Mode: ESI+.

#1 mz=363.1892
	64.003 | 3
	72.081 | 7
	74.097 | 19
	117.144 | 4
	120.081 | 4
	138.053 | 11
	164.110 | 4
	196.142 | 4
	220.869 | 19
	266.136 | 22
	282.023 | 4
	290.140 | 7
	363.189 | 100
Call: Best ion formula, uncertain: C17H28N2NaO5+. Confidence 0.59. RT 4.4 min.
Candidates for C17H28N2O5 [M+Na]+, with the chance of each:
- Perindoprilat, CCCC(NC(C)C(=O)N1C(C(=O)O)CC2CCCCC21)C(=O)O 0.13
- something else 0.87

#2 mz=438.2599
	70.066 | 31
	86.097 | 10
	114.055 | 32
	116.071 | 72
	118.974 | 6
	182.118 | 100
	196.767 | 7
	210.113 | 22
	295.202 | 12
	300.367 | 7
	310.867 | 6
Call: C22H36N3O6+; most likely C22H35N3O6 as [M+H]+. No structure assigned. Likely class: Carboxylic acids and derivatives. Confidence 0.78. RT 4.2 min.

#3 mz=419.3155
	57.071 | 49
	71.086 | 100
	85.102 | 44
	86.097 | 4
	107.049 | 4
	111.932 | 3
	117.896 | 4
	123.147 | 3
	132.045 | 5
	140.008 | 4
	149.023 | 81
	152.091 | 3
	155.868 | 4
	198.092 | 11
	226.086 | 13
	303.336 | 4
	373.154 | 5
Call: C26H43O4+; most likely C26H42O4 as [M+H]+. No structure assigned. Likely class: Benzene and substituted derivatives. Confidence 0.96. RT 4.2 min.
Candidates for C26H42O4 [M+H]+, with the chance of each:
- Diisononyl phthalate, CC(C)CCCCCCOC(=O)c1ccccc1C(=O)OCCCCCCC(C)C 0.30
- Bis(3,5,5-trimethylhexyl) phthalate, CC(CCOC(=O)c1ccccc1C(=O)OCCC(C)CC(C)(C)C)CC(C)(C)C 0.05
- bis(2,4-dimethylheptyl) benzene-1,2-dicarboxylate, CCCC(C)CC(C)COC(=O)c1ccccc1C(=O)OCC(C)CC(C)CCC 0.03
- something else 0.62

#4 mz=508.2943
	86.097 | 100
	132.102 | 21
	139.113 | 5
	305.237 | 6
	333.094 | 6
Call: Low-mass fragments fit 132.102 C6H14NO2+, 86.097 C5H12N+. No confident formula. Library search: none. RT 4.3 min.

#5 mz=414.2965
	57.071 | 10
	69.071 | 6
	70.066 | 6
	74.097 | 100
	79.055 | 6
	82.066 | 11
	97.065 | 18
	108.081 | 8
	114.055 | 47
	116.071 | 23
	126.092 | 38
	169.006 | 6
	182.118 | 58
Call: Best ion formula, uncertain: C21H40N3O5+. The call may need more than this one scan. Confidence 0.65. RT 4.4 min.
Candidates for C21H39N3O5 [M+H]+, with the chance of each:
- CCCCCCCCCCCCCC(=O)NC(CCC(N)=O)C(=O)NCC(=O)O (in silico) 0.06
- CCCCCCCCCCCCCC(=O)NCC(=O)NC(CCC(N)=O)C(=O)O (in silico) 0.05
- something else 0.89

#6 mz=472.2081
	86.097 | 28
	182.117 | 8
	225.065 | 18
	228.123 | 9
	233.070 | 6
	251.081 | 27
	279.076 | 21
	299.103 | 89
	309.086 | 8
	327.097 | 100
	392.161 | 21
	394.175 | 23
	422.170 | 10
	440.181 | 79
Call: C24H30N3O7+; most likely C24H29N3O7 as [M+H]+. No structure assigned. Confidence 0.74. RT 4.2 min.

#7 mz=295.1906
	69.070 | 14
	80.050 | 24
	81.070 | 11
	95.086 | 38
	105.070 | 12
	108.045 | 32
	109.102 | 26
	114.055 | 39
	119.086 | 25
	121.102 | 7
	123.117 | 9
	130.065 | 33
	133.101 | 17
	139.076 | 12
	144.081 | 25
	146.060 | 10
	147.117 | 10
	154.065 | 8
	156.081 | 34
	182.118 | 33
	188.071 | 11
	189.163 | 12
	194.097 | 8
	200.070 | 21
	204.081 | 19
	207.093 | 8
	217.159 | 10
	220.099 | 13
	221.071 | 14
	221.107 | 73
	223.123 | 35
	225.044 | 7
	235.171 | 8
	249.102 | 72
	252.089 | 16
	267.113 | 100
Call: Best ion formula, uncertain: C17H27O4+. Much of the strong signal is not assigned to this ion. RT 4.2 min.

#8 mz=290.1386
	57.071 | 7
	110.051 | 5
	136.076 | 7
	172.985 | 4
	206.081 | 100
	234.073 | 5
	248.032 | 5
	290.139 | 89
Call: C16H20NO4+; most likely C16H19NO4 as [M+H]+. No structure assigned. Confidence 0.89. RT 4.3 min.

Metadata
The study covers: Botrytis cinerea, Bacillus subtilis
MS platform: Q Exactive HF
Study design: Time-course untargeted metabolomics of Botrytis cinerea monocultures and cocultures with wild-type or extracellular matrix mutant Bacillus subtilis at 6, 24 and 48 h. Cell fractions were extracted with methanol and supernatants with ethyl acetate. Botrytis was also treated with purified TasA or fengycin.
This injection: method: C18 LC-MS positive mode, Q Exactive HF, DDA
Study: Botrytis-Bacillus - Interaction
